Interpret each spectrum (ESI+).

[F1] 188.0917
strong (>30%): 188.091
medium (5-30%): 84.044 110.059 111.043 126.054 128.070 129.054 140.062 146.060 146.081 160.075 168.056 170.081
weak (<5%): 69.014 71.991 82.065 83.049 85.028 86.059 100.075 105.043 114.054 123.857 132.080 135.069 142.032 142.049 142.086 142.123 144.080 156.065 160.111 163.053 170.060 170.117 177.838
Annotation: The ion is C8H14NO4+. tR 72 s.
Annotated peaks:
- 82.065: C5H8N+
- 83.049: C5H7O+
- 84.044: C4H6NO+
- 85.028: C4H5O2+
- 86.059: C4H8NO+
- 100.075: C5H10NO+ loss of C3H4O3
- 110.059: C6H8NO+ loss of C2H6O3
- 111.043: C6H7O2+ loss of C2H7NO2
- 114.054: C5H8NO2+ loss of C3H6O2
- 126.054: C6H8NO2+ loss of C2H6O2
- 128.070: C6H10NO2+ loss of C2H4O2
- 129.054: C6H9O3+ loss of C2H5NO
- 142.049: C6H8NO3+ loss of C2H6O
- 142.086: C7H12NO2+ loss of CH2O2
- 146.081: C6H12NO3+ loss of C2H2O
- 156.065: C7H10NO3+ loss of CH4O
- 170.081: C8H12NO3+ loss of H2O
- 188.091: C8H14NO4+ (precursor)

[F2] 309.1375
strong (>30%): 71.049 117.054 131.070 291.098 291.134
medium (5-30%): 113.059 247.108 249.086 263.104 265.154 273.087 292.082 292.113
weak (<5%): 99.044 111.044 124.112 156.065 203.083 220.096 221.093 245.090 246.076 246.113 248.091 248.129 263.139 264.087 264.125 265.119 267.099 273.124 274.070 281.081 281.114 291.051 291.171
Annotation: By mass alone: 131.070 C6H11O3+, 117.054 C5H9O3+, 113.059 C6H9O2+, 71.049 C4H7O+. Formula: undetermined. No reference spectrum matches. tR 73 s.

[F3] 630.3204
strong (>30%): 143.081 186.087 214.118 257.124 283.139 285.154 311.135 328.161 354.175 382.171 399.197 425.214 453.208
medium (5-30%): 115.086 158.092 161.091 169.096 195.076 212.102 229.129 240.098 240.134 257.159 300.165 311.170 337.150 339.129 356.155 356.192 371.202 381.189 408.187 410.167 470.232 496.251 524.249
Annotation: By mass alone: 161.091 C6H13N2O3+, 158.092 C6H12N3O2+, 143.081 C6H11N2O2+, 115.086 C5H11N2O+. Formula: undetermined. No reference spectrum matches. tR 74 s.

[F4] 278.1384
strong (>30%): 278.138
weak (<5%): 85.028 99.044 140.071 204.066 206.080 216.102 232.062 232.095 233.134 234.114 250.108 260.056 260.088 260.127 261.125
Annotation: Ion formula probably C15H20NO4+. tR 74 s.

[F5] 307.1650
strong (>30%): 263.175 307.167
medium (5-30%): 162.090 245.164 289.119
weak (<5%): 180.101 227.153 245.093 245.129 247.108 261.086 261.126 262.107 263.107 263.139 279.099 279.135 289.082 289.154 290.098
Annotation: Mass differences fit CO2 to 263.175. Candidate ion formulas, none certain: C16H23N2O4+ (score 0.80, explains 48%). The first would be C16H22N2O4 as [M+H]+. Under C16H23N2O4+: fragments: 263.175 C15H23N2O2+, 245.164 C15H21N2O+, 227.153 C15H19N2+, 180.101 C10H14NO2+, 162.090 C10H12NO+. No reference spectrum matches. tR 77 s.

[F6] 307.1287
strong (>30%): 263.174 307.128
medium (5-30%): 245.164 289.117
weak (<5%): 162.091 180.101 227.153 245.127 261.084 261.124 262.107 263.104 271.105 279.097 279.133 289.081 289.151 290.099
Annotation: Ion formula probably C15H19N2O5+. This scan alone may not settle the call. tR 79 s.

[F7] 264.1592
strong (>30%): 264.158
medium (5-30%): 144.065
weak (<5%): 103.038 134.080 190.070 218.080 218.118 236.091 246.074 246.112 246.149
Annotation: Ion formula probably C15H22NO3+. The call may need more than this one scan. tR 81 s.
Annotated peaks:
- 144.065: C6H10NO3+
- 264.158: C15H22NO3+ (precursor)

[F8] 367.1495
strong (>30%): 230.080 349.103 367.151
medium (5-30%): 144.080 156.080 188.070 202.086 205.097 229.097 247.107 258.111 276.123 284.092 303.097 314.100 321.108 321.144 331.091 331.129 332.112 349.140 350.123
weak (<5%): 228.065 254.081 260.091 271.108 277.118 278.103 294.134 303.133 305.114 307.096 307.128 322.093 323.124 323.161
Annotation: Mass differences fit NH3 to 350.123, H2O + NH3 to 332.112, CH2O2 to 321.144, C2H6O to 321.108. By mass alone: 156.080 C11H10N+, 144.080 C10H10N+. Formula: undetermined. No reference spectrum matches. tR 88 s.

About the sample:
Source given for the study: environmental samples
Mass spectrometer: LTQ Orbitrap Elite
Study design: Marine dissolved organic matter was collected from a pier over a diel cycle in 2022 and profiled by non-targeted LC-MS/MS in positive mode.
Preparation in this study: Seawater dissolved organic matter extracted by PPL solid-phase extraction; DDA LC-MS/MS in positive mode on an LTQ Orbitrap Elite.
This injection: material: seawater dissolved organic matter; extract: PPL solid-phase extraction; method: positive mode DDA LC-MS/MS, LTQ Orbitrap Elite; setting: coastal pier, diel sampling
Dataset: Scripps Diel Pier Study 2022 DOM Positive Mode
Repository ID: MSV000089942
